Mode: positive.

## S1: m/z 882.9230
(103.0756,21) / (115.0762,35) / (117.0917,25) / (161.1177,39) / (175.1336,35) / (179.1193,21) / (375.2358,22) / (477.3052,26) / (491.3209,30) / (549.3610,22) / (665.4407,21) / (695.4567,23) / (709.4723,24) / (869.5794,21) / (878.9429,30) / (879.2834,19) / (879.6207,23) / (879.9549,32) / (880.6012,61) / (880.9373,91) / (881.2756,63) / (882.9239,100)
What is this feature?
Fragments with one fitting formula: 117.0917 C6H13O2+, 115.0762 C6H11O2+. Formula: undetermined. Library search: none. Retention time: 631 s.

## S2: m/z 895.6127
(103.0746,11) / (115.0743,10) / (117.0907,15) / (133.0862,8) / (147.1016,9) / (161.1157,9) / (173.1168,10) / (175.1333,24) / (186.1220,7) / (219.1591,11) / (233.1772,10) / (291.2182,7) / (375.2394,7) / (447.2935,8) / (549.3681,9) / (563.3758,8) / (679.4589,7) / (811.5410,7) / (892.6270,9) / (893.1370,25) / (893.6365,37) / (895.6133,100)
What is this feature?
Fragments with one fitting formula: 133.0862 C6H13O3+. Formula: undetermined. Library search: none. Retention time: 651 s.

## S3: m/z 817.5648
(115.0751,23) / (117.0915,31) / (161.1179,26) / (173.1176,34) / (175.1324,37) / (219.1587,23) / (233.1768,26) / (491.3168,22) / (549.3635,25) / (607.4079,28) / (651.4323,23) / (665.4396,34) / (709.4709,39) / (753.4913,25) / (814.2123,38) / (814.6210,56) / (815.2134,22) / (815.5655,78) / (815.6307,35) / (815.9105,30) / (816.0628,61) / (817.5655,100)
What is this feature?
Fragments with one fitting formula: 117.0915 C6H13O2+. Formula: undetermined. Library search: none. Retention time: 633 s.

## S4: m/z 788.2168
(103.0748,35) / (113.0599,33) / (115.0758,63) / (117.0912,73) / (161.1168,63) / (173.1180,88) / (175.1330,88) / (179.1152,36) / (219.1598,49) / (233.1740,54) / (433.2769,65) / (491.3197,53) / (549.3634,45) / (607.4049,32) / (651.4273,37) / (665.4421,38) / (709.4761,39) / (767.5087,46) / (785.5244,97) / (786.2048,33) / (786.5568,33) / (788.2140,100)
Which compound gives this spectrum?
Fragments with one fitting formula: 115.0758 C6H11O2+. Formula: undetermined. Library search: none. Retention time: 656 s.

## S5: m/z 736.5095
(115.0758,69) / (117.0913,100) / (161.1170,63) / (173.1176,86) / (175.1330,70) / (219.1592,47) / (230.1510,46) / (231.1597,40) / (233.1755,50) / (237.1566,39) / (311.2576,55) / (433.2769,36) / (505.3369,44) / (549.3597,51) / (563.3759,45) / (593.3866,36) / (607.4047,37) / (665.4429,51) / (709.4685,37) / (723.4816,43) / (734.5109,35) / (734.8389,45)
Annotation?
Fragments with one fitting formula: 117.0913 C6H13O2+, 115.0758 C6H11O2+. Formula: undetermined. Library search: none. Retention time: 626 s.

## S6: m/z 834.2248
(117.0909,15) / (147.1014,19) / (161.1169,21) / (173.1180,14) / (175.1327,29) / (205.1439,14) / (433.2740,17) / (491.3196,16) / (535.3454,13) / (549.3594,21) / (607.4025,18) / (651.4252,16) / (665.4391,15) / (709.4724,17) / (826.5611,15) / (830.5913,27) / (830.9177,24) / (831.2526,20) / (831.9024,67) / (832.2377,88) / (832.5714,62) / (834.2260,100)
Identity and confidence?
Formula: undetermined. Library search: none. Retention time: 626 s.

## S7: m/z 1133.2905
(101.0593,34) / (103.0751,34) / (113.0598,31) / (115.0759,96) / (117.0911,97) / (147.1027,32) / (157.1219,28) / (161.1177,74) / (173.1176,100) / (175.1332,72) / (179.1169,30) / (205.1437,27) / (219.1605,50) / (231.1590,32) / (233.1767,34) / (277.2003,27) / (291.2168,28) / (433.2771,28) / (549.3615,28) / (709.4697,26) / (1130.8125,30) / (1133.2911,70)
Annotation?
Fragments with one fitting formula: 115.0759 C6H11O2+. Formula: undetermined. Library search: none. Retention time: 645 s.

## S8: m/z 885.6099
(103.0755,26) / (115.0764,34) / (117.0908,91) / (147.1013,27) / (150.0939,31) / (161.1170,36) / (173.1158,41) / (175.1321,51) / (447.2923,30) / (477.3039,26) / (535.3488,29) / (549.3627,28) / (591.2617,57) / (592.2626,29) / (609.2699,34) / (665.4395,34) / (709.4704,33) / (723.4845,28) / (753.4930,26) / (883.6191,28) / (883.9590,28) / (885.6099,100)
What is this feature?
Fragments with one fitting formula: 115.0764 C6H11O2+. Formula: undetermined. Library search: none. Retention time: 653 s.

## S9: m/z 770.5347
(103.0749,34) C5H11O2+ / (115.0747,37) C6H11O2+ / (117.0908,100) C6H13O2+ / (147.1036,46) C10H13N+• / (159.0997,31) / (161.1166,46) / (173.1172,82) / (175.1327,46) / (219.1586,46) C11H23O4+ / (231.1595,36) C12H23O4+ / (233.1742,37) C12H25O4+ / (291.2162,29) C15H31O5+ / (313.2720,60) C19H37O3+ / (491.3201,39) / (492.3256,32) C28H47NO4P+ / (549.3578,41) / (589.4784,30) / (607.4052,40) / (665.4429,30) C37H64NO7P+• / (709.4726,37) / (723.4850,33) C40H70NO8P+• / (770.5258,34) C42H77NO9P+ precursor
What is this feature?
A weak lead: PS 36:2, C42H78NO10P, [M+H-H2O]+. Retention time: 632 s.

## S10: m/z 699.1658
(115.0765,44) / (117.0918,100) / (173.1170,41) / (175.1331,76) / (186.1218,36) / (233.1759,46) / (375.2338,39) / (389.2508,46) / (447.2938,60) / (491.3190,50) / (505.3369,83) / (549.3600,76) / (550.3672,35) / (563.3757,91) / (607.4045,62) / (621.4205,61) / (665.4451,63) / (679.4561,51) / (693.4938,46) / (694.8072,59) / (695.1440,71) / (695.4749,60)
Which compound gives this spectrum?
Fragments with one fitting formula: 117.0918 C6H13O2+. Formula: undetermined. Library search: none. Retention time: 632 s.

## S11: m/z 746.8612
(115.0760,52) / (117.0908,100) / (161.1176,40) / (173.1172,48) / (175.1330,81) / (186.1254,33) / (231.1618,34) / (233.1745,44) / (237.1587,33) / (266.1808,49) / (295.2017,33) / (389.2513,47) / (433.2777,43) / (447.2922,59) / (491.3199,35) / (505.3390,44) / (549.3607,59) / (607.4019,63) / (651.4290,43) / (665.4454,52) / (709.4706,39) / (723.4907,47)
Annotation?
Fragments with one fitting formula: 115.0760 C6H11O2+. Formula: undetermined. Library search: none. Retention time: 654 s.

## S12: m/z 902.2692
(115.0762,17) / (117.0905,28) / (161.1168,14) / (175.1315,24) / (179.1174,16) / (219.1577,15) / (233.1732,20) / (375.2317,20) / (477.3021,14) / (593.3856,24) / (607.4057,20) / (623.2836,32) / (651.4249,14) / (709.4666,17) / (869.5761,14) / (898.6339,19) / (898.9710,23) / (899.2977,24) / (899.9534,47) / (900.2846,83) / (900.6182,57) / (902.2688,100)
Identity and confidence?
Fragments with one fitting formula: 115.0762 C6H11O2+. Formula: undetermined. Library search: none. Retention time: 650 s.

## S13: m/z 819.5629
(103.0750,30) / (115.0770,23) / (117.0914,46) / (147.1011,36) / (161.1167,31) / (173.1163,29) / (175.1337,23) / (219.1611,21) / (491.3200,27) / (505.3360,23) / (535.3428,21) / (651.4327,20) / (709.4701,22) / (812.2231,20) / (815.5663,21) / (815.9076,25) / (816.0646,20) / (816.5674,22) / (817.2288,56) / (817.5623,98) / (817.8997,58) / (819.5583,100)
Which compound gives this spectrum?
Fragments with one fitting formula: 117.0914 C6H13O2+. Formula: undetermined. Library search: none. Retention time: 633 s.

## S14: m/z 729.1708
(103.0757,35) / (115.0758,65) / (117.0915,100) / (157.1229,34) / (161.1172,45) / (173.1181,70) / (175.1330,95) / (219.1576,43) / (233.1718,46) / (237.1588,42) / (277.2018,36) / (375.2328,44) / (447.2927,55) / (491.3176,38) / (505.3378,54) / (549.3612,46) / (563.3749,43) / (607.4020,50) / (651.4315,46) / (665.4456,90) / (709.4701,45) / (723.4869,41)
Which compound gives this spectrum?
Fragments with one fitting formula: 157.1229 C9H17O2+, 117.0915 C6H13O2+, 115.0758 C6H11O2+, 103.0757 C5H11O2+. Formula: undetermined. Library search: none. Retention time: 632 s.

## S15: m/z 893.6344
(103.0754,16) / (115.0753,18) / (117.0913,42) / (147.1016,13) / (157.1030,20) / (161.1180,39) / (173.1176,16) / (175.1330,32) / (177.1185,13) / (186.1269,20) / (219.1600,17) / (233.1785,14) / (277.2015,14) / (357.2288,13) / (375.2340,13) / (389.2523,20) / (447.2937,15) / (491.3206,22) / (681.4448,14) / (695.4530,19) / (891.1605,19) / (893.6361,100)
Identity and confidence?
Formula: undetermined. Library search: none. Retention time: 650 s.

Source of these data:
Source: Cyanobacteria
Acquired on: maXis
Title: Cyanobacteria Plate 32 33 34
